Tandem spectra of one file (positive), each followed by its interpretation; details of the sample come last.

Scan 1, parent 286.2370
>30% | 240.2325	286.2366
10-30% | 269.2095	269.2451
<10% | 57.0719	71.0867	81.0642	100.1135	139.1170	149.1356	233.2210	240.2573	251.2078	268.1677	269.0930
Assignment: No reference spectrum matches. Ranked ion formulas (unconfirmed): C16H32NO3+ (33% of fragment height). Top candidate: [M+H]+ of C16H31NO3. Assuming C16H32NO3+: assigned ions: 269.2095 C16H29O3+, 240.2325 C15H30NO+. Losses from the precursor: NH3 to 269.2095. Observed at 1.4 min.

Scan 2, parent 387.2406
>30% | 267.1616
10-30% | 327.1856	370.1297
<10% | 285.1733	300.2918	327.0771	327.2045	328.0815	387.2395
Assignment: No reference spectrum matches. Ranked ion formulas (unconfirmed): C26H31N2O+ (41% of fragment height). Observed at 1.5 min.

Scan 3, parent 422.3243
>30% | 363.2501 [C20H36NaO4+]	422.3242 [precursor]
10-30% | 405.2615
<10% | 88.1130	149.0251	169.9129	179.1079	186.0794	198.9557	227.1984	239.9153	257.9978	327.0446	362.0076	362.1566	363.2781	387.3178	405.2430
Assignment: Composition C23H45NNaO4+; not identified further. Class: Fatty Acyls. A better scan would help confirm this. Estimated probability 0.91. Observed at 1.6 min.

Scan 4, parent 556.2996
>30% | 415.2831 [C26H39O4+]	556.3010 [precursor]
10-30% | 371.2269
<10% | 89.0613	133.0848	177.1120	283.1737	539.4180	554.5474
Assignment: Tentative composition C28H47NO8P+. Class: Glycerophospholipids. Estimated probability 0.75. Observed at 1.6 min.

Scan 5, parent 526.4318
>30% | 526.4310 [precursor]
10-30% | 327.1984 [C14H31O8+]	509.4052 [C27H57O8+]
<10% | 89.0602	102.0945	131.0669	133.0852	177.1099	185.0717	219.1686	221.1362	271.2589	283.1720	305.1189	315.2884	449.4343	453.1177	465.3688	465.3901	466.2278	509.1811
Assignment: C27H60NO8+; most likely C27H56O8 as [M+NH4]+. No structure assigned. A better scan would help confirm this. Estimated probability 0.84. Observed at 2.1 min.
Ranked candidates for C27H56O8 [M+NH4]+: 10% CCCCCCCCCCCCCOCCOCCOCCOCCOCCOCCOCCO | 5% CC(C)CCCCCCCCCCOCCOCCOCCOCCOCCOCCOCCO | 5% CCCCCCCCCCCC(C)OCCOCCOCCOCCOCCOCCOCCO (in silico) | 80% not listed

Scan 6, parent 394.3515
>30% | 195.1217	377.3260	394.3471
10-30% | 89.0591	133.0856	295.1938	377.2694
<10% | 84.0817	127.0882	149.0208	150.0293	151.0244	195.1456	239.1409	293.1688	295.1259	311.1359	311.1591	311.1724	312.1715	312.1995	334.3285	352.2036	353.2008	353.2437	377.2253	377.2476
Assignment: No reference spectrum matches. Formula: undetermined. Losses from the precursor: NH3 to 377.3260. Small ions: 89.0591 C4H9O2+. Commonly read as 89.0591 (polyethylene glycol unit), though other structures fit. Observed at 2.2 min.

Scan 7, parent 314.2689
>30% | 268.2613 [C17H34NO+]	296.1995
10-30% | 91.0539 [C7H7+]	149.0203	150.0265
<10% | 92.0565	100.1148	205.0883	206.0849	281.0410	297.2029	297.2389
Assignment: Tentative composition C18H36NO3+. The call may need more than this one scan. Estimated probability 0.61. Observed at 2.3 min.

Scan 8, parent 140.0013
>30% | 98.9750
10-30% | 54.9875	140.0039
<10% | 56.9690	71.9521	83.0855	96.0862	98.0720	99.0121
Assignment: Likely inorganic or metal-containing ion. Estimated probability 0.80. Observed at 2.5 min.

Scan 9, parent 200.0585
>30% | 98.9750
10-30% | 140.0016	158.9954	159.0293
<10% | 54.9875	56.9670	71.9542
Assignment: Probably not a sample metabolite as such: calcium adduct ion, CaC7H14NO3+. Estimated probability 0.58. Observed at 2.6 min.

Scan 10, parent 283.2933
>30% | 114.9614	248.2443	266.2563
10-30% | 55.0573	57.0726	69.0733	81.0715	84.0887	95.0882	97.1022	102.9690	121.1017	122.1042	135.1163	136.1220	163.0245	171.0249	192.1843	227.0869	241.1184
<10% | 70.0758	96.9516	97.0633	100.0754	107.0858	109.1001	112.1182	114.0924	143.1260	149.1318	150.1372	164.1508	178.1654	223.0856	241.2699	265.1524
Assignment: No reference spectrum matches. Formula: undetermined. Observed at 2.7 min.

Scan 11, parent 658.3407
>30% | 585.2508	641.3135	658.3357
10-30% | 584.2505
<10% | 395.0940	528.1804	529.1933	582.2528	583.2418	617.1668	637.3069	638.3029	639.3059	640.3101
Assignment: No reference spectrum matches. Ranked ion formulas (unconfirmed): C32H52NO13+ (51% of fragment height). Losses from the precursor: NH3 to 641.3135. Observed at 2.7 min.

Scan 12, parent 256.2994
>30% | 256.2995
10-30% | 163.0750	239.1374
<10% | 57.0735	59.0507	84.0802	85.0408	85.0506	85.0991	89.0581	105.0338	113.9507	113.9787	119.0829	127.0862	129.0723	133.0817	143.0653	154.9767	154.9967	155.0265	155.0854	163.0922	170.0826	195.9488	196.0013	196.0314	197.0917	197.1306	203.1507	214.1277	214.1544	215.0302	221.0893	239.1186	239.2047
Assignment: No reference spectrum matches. Formula: undetermined. Observed at 2.9 min.

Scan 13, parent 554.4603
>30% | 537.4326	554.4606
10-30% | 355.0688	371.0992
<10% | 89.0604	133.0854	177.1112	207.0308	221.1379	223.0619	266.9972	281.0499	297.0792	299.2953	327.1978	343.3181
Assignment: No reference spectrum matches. Formula: undetermined. Losses from the precursor: NH3 to 537.4326. Small ions: 89.0604 C4H9O2+. Observed at 3.0 min.

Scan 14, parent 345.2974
>30% | 327.2886 [C20H39O3+]	328.0810	345.3013 [precursor]
10-30% | 253.2522 [C17H33O+]	328.0111
<10% | 57.0724	71.0864	81.0707	85.1018	95.0866	98.9845	109.1005	165.0052	174.9928	175.9968	181.0143	216.0279	225.0078	252.0017	262.9804	271.2618	283.2594	285.0450
Assignment: C20H41O4+; most likely C20H40O4 as [M+H]+. No structure assigned. A better scan would help confirm this. Estimated probability 0.82. Observed at 3.1 min.

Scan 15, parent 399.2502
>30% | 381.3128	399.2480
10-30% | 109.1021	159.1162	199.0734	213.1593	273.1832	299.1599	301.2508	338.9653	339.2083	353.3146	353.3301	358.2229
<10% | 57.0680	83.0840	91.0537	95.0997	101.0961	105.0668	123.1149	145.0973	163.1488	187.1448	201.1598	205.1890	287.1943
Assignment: Tentative composition C18H40O7P+. Observed at 3.2 min.

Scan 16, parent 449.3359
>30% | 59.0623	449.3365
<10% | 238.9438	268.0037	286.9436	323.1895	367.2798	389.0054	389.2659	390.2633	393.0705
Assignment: Composition C26H45N2O4+; not identified further. Another ion of the same compound would help confirm this. Observed at 3.4 min.

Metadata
Organism: Homo sapiens
Run details: material: plasma
Dataset: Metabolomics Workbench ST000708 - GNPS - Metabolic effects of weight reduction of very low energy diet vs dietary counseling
Tags: Metabolomics Workbench, ST000708, MS analysis
Accession: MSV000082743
